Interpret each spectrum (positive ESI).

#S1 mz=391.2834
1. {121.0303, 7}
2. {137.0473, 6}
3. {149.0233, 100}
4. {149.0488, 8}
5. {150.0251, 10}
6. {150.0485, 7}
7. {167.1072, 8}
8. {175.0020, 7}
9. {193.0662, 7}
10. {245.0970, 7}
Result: Likely formula C24H38O4 ([M+H]+, ion C24H39O4+). Likely class: Benzene and substituted derivatives. Confidence 0.90. Elutes at 13.6 min.
Chance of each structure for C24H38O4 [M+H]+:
  2-O-octan-3-yl 1-O-octyl benzene-1,2-dicarboxylate, CCCCCCCCOC(=O)c1ccccc1C(=O)OC(CC)CCCCC, p=0.11
  2-O-(5-methylhexyl) 1-O-nonyl benzene-1,2-dicarboxylate, CCCCCCCCCOC(=O)c1ccccc1C(=O)OCCCCC(C)C, p=0.06
  Dioctyl Phthalate, CCCCCCCCOC(=O)c1ccccc1C(=O)OCCCCCCCC, p=0.05
  other, p=0.78
Peak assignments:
  149.0233 C8H5O3+
  167.1072 C10H15O2+

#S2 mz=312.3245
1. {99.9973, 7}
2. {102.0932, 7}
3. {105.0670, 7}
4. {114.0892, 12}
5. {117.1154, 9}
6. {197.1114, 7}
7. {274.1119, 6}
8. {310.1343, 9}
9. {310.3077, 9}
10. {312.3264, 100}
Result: Ion formula probably C20H42NO+. This scan alone may not settle the call. Elutes at 13.6 min.

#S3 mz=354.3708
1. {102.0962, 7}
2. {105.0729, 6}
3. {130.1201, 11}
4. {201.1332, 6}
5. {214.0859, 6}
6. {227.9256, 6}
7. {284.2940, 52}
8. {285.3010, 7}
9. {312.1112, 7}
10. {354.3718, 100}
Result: Tentatively amylamine-C18:0, CCCCCCCCCCCCCCCCCC(=O)NCCCCC or a related isomer (C23H47NO, [M+H]+). Confidence 0.53. Elutes at 13.8 min.
Peak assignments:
  284.2940 C18H38NO+ (C5H10 lost)
  354.3718 precursor

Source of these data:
Organism: Homo sapiens
Instrument: maXis
Study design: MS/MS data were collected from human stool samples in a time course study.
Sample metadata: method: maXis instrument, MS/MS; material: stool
Title: Human Stool Study from Human Stool
Repository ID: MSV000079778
